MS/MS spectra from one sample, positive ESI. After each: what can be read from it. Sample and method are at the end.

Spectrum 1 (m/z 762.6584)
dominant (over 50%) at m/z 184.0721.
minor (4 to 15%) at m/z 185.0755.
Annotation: Likely the lipid SM 38:0;O2 (C43H89N2O6P, [M+H]+). The selected precursor is its M+1 isotope peak. The spectrum may be mixed. Retention 13.3 min. Collision energy 27.

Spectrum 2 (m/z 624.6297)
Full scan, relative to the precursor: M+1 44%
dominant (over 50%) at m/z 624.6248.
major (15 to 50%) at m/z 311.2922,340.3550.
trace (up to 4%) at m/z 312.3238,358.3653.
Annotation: Fragment formulas: 340.3550 C22H46NO+, 311.2922 C20H39O2+. Ion C40H82NO3+, likely [M+H]+ of C40H81NO3; structure open. Retention 13.2 min. Collision energy 27.
Candidates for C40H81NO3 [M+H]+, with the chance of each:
2-[2-hydroxyethyl(octadecyl)amino]ethyl octadecanoate, CCCCCCCCCCCCCCCCCCN(CCO)CCOC(=O)CCCCCCCCCCCCCCCCC, p=0.30
other, p=0.70

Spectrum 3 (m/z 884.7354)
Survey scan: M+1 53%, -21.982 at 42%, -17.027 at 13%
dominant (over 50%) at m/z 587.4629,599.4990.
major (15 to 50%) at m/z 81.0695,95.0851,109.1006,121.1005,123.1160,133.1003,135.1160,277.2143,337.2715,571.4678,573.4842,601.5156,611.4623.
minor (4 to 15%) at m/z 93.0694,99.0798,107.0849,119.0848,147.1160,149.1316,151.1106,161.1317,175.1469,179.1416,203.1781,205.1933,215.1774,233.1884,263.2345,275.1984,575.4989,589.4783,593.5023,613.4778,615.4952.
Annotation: Fragment formulas: 599.4990 C39H67O4+, 587.4629 C37H63O5+, 573.4842 C37H65O4+, 277.2143 C18H29O2+. Best ion formula, uncertain: C55H98NO7+. Retention 13.3 min. Collision energy 27.

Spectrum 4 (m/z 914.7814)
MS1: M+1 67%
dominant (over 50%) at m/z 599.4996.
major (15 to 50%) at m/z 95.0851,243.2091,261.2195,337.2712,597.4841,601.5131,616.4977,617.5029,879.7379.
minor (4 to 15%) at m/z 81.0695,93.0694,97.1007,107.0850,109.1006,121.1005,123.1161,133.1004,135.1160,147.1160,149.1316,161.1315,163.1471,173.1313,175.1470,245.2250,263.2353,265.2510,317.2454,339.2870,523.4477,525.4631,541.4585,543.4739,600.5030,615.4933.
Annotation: Neutral losses: H2O + NH3 to 879.7379. Ion C57H104NO7+, likely [M+NH4]+ of C57H100O7; structure open. Class: Glycerolipids. Retention 13.3 min. Collision energy 27.

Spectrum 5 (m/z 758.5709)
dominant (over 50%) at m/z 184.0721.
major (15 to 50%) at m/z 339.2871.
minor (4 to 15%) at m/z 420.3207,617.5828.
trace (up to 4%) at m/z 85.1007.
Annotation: Assigned ions: 617.5828 C41H77O3+, 339.2871 C21H39O3+, 184.0721 C5H15NO4P+. Likely the lipid PC 34:2 (C42H80NO8P, [M+H]+). The spectrum may be mixed. Retention 13.3 min. Collision energy 27.

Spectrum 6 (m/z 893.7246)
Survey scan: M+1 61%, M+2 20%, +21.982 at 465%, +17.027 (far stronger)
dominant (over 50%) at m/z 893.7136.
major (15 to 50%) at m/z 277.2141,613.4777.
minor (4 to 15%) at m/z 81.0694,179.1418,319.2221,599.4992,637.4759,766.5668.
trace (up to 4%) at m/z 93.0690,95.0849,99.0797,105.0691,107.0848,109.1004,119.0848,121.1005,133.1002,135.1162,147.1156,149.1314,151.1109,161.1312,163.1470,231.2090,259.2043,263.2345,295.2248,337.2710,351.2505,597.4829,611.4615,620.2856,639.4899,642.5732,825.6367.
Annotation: Best ion formula, uncertain: C55H98NaO7+. Retention 13.2 min. Collision energy 27.

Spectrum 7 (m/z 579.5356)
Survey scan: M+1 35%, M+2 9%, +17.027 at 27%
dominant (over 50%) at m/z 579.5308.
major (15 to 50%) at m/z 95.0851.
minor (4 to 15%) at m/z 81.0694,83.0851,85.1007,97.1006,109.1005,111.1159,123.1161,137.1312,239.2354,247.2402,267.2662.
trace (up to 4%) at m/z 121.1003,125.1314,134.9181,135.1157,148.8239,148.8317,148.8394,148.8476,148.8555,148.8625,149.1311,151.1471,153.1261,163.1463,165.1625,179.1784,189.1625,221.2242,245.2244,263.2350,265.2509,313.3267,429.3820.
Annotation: Assigned ions: 109.1005 C8H13+, 97.1006 C7H13+, 95.0851 C7H11+. Ion C37H71O4+, likely [M+H-H2O]+ of C37H72O5; structure open. Class: Glycerolipids. Retention 13.2 min. Collision energy 27.

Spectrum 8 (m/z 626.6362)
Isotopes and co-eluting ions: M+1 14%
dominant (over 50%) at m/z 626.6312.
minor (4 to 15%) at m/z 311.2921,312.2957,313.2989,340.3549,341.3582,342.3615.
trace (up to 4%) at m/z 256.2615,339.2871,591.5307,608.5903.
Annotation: Best ion formula, uncertain: C40H82NO3+. The selected precursor is its M+2 isotope peak. Retention 13.2 min. Collision energy 27.

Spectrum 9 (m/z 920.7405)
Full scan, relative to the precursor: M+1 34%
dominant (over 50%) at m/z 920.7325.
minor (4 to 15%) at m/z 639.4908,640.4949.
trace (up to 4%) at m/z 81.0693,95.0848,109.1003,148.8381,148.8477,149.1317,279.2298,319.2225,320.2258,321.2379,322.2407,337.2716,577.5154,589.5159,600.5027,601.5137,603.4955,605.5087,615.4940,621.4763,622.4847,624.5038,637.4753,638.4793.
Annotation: Best ion formula, uncertain: C57H100NaO7+. The selected precursor is its M+1 isotope peak. Retention 13.3 min. Collision energy 27.

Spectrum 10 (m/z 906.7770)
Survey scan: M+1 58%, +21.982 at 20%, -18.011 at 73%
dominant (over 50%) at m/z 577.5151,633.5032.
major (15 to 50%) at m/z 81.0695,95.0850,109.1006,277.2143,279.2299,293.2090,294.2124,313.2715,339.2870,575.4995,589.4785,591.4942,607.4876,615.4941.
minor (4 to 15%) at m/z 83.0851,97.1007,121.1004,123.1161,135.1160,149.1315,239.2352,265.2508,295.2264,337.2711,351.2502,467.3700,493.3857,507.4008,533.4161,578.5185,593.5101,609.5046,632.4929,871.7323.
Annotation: Neutral losses: H2O + NH3 to 871.7323. Best ion formula, uncertain: C55H104NO8+. Retention 13.3 min. Collision energy 27.

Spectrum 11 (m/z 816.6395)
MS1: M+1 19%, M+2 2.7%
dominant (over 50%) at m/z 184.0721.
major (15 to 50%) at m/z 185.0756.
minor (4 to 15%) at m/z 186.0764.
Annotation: Lipid PC 38:2 (C46H88NO8P, [M+H]+); chains and positions are not fixed. The selected precursor is its M+2 isotope peak. Retention 13.2 min. Collision energy 27.

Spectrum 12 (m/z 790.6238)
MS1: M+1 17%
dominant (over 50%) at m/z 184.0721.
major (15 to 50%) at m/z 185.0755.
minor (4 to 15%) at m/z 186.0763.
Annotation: Lipid PC 36:1 (C44H86NO8P, [M+H]+); chains and positions are not fixed. The selected precursor is its M+2 isotope peak. Retention 13.3 min. Collision energy 27.

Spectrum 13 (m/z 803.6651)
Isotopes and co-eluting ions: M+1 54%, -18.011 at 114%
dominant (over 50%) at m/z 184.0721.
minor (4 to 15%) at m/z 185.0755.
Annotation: Best ion formula, uncertain: C45H92N2O7P+. Retention 13.3 min. Collision energy 27.

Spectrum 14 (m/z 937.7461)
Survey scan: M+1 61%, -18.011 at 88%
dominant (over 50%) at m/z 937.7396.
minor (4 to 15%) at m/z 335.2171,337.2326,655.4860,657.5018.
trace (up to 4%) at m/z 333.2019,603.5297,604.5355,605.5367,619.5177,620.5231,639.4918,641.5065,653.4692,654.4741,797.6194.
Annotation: Best ion formula, uncertain: C57H102NaO8+. Retention 13.3 min. Collision energy 27.

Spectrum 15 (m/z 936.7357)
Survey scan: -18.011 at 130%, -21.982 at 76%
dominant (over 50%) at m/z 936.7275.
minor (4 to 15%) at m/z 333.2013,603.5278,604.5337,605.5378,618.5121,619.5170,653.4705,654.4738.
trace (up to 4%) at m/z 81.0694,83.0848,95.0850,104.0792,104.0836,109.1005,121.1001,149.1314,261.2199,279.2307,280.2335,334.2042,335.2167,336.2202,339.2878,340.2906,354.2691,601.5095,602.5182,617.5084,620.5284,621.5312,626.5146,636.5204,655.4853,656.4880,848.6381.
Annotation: Best ion formula, uncertain: C57H100NaO8+. The selected precursor is its M+1 isotope peak. Retention 13.3 min. Collision energy 27.

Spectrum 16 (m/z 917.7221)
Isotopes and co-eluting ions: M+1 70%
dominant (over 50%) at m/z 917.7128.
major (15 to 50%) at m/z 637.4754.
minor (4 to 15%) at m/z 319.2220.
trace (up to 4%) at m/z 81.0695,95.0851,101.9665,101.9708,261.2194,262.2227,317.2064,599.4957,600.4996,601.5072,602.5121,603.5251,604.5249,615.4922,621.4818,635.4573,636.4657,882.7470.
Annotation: Main product ions: 637.4754 C39H66NaO5+, 599.4957 C37H68NaO4+, 319.2220 C18H32NaO3+, 317.2064 C18H30NaO3+, 95.0851 C7H11+. Best ion formula, uncertain: C57H98NaO7+. Retention 13.3 min. Collision energy 27.

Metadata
Sample origin: Helicoverpa armigera
Instrument: Thermo Fusion Tribrid Orbitrap
Material: whole larvae
Method: positive mode
Time: early response (0.5-6 h)
Treatment: artificial diet (control)
Medium: artificial diet
Sample metadata: sample source: Early
Study: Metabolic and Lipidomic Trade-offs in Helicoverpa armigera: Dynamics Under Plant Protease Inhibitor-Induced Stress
